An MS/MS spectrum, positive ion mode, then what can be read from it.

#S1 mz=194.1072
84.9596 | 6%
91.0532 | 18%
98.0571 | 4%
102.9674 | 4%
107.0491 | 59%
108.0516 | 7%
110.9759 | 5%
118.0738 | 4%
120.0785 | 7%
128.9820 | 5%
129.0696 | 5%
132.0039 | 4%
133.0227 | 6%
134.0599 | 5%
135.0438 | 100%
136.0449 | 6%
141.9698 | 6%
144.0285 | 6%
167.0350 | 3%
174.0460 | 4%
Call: By mass alone: 129.0696 C10H9+. No confident formula. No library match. Elutes at 245 s.

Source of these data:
Mass spectrometer: maXis
Sample: method: polar C18 reverse phase, positive ESI, maXis Q-ToF; extract: methanol; run type: medium control; time: 72 h anaerobic incubation; medium: fecal culture medium with bile salts; strain: Fusobacterium periodonticum 1_A_54/D10
Study: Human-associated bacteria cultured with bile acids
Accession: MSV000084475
